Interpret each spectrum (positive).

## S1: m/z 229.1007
70.0650 4 C4H8N+
84.0444 3
98.0593 1
125.0711 30 C6H9N2O+
126.0739 1
153.1022 4 C8H13N2O+ (C2H4OS lost)
181.0971 100 C9H13N2O2+ (CH4S lost)
182.1002 10
229.1013 7 C10H17N2O2S+ precursor
[M+H]+ of C10H16N2O2S; a weak lead is cyclo(methionylpropyl), CSCCC1NC(=O)C2CCCN2C1=O or something close to it. (p = 0.60). Observed at 167 s.
Structure candidates for C10H16N2O2S [M+H]+, most likely first: cyclo(methionylpropyl), CSCCC1NC(=O)C2CCCN2C1=O, p=60%; something else, p=40%

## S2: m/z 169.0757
115.0543 16 C9H7+ (C2H2N2 lost)
116.0572 2
142.0646 4 C10H8N+ (HCN lost)
169.0757 100 C11H9N2+ precursor
Tentatively Norharman, c1ccc2c(c1)[nH]c1cnccc12 (C11H8N2, [M+H]+). Likely class: Indoles and derivatives. (p = 0.54). Observed at 224 s.
Structure candidates for C11H8N2 [M+H]+, most likely first: Norharman, c1ccc2c(c1)[nH]c1cnccc12, p=54%; 5-Carboline, c1ccc2c(c1)[nH]c1ccncc12, p=4%; something else, p=42%

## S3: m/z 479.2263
84.9597 8
253.0854 4
281.0817 13 C17H13O4+
282.0839 3
283.1049 100 C14H16N2NaO3+
284.1083 16
299.0914 11 C17H15O5+
300.0943 4
317.1039 6
C24H32N4NaO5+; most likely C24H32N4O5 as [M+Na]+. No structure assigned. Likely class: Carboxylic acids and derivatives. This ion alone may not settle the call. (p = 0.84). Observed at 112 s.

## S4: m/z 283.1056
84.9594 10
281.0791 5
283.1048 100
Ion formula C14H16N2NaO3+; adduct and structure open. This ion alone may not settle the call. Observed at 110 s.

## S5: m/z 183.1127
70.0648 5 C4H8N+
86.0964 12 C5H12N+ (C4H3NO2 lost)
98.0966 4 C6H12N+ (C3H3NO2 lost)
99.0550 7 C4H7N2O+ (C5H8O lost)
112.0629 7
115.0541 3
127.1225 38 C7H15N2+ (C2O2 lost)
128.1251 4
138.1272 5
155.1175 100 C8H15N2O+ (CO lost)
156.1205 8
183.1127 23 C9H15N2O2+ precursor
C9H15N2O2+; most likely C9H14N2O2 as [M+H]+. No structure assigned. (p = 0.78). Observed at 196 s.
Structure candidates for C9H14N2O2 [M+H]+, most likely first: Cyclo(dehydroala-Leu), C=C1NC(=O)C(CC(C)C)NC1=O, p=25%; Brevibactin B, CC=C1NC(=O)C(C(C)C)NC1=O, p=4%; something else, p=71%

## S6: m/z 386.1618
120.0801 8 C8H10N+
201.1380 5
245.1274 8
264.1015 100 C17H14NO2+
265.1041 8
283.0745 18
301.0858 13
319.0982 6 C21H11N4+ (CH9NO2 lost)
Tentative composition C22H20N5O2+. Possibly formed in the source. (p = 0.54). Observed at 267 s.

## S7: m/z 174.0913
117.0579 6 C8H7N+•
130.0651 17 C9H8N+ (C2H4O lost)
131.0716 12
159.0678 5 C10H9NO+•
172.0753 7
174.0918 100 C11H12NO+ precursor
C11H12NO+; most likely C11H11NO as [M+H]+. No structure assigned. Likely class: Quinolines and derivatives. (p = 0.75). Observed at 157 s.

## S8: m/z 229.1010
70.0654 7 C4H8N+
84.0442 3
125.0713 32 C6H9N2O+
126.0739 2
153.1024 7 C8H13N2O+ (C2H4OS lost)
181.0972 100 C9H13N2O2+ (CH4S lost)
182.1003 8
229.1010 13 C10H17N2O2S+ precursor
[M+H]+ of C10H16N2O2S; a weak lead is cyclo(methionylpropyl), CSCCC1NC(=O)C2CCCN2C1=O or something close to it. (p = 0.60). Observed at 139 s.
Structure candidates for C10H16N2O2S [M+H]+, most likely first: cyclo(methionylpropyl), CSCCC1NC(=O)C2CCCN2C1=O, p=60%; something else, p=40%

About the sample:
Sample origin: Burkholderia
Mass spectrometer: impact
Time: 48 h
Extract: ethyl acetate
Medium: LB
Study: Burkholderia trimethoprim LB
